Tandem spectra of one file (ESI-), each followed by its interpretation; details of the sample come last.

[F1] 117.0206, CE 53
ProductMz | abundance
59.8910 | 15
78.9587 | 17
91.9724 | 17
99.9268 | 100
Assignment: Reads as inorganic or metal-containing ion. The spectrum may be mixed. tR 1916 s.

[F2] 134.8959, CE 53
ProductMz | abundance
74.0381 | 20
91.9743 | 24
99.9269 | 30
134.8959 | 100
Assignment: Reads as inorganic or metal-containing ion. This scan alone may not settle the call. The spectrum may be mixed. tR 1916 s.

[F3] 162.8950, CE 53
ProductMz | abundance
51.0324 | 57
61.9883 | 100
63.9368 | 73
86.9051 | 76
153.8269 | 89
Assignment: Reads as inorganic or metal-containing ion. The spectrum may be mixed. tR 1923 s.

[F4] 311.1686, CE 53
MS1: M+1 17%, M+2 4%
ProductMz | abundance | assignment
59.9839 | 27 | 
61.0700 | 28 | 
67.0985 | 28 | 
79.9576 | 43 | 
90.0880 | 30 | 
119.0516 | 73 | C8H7O-
183.0127 | 100 | C8H7O3S-
311.1680 | 53 | precursor
Assignment: [M-H]- of C17H28O3S; probably C11-LAS, CCCCCCC(CCCC)c1ccc(S(=O)(=O)O)cc1 or a near isomer. This scan alone may not settle the call. tR 1927 s.
Chance of each structure for C17H28O3S [M-H]-: C11-LAS, CCCCCCC(CCCC)c1ccc(S(=O)(=O)O)cc1: 0.16; 4-undecan-3-ylbenzenesulfonic acid, CCCCCCCCC(CC)c1ccc(S(=O)(=O)O)cc1: 0.09; 4-undecan-6-ylbenzenesulfonic acid, CCCCCC(CCCCC)c1ccc(S(=O)(=O)O)cc1: 0.06; none of these: 0.69

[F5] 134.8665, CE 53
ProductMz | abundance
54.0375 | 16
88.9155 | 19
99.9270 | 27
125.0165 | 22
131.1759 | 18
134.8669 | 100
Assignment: Reads as inorganic or metal-containing ion. This scan alone may not settle the call. The spectrum may be mixed. tR 1919 s.

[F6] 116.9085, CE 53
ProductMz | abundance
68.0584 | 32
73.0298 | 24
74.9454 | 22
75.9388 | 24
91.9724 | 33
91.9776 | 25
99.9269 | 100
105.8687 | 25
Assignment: Reads as inorganic or metal-containing ion. The spectrum may be mixed. tR 1923 s.

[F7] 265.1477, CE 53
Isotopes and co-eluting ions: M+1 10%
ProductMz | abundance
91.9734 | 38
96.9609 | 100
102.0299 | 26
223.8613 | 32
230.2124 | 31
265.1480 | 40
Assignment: Ion formula probably C12H25O4S-. tR 1926 s.

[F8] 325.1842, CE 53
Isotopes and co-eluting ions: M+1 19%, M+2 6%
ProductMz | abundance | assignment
51.0275 | 28 | 
56.0468 | 30 | 
79.9576 | 49 | 
119.0514 | 51 | C8H7O-
129.9380 | 32 | 
161.9361 | 34 | 
178.9581 | 33 | 
183.0130 | 100 | C8H7O3S-
202.1545 | 39 | 
325.1849 | 71 | precursor
Assignment: Likely formula C18H30O3S ([M-H]-, ion C18H29O3S-). Class: Benzene and substituted derivatives. This scan alone may not settle the call. tR 1920 s.
Chance of each structure for C18H30O3S [M-H]-: 2-dodecylbenzenesulfonic acid, CCCCCCCCCCCCc1ccccc1S(=O)(=O)O: 0.29; 4-dodecan-3-ylbenzenesulfonic acid, CCCCCCCCCC(CC)c1ccc(S(=O)(=O)O)cc1: 0.04; Dodecylbenzenesulfonic acid, CCCCCCCCCCCCc1ccc(S(=O)(=O)O)cc1: 0.04; 2-(4,6,8-trimethylnonan-2-yl)benzenesulfonic acid, CC(C)CC(C)CC(C)CC(C)c1ccccc1S(=O)(=O)O: 0.03; none of these: 0.60

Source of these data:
Organism: Rattus norvegicus
MS platform: Thermo Q Exactive Orbitrap
Material: serum
Health: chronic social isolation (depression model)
Treatment: fluoxetine
Dose: 15 mg/kg/day
Time: 3 weeks treatment
Run details: group: Chronic social isolation
Title: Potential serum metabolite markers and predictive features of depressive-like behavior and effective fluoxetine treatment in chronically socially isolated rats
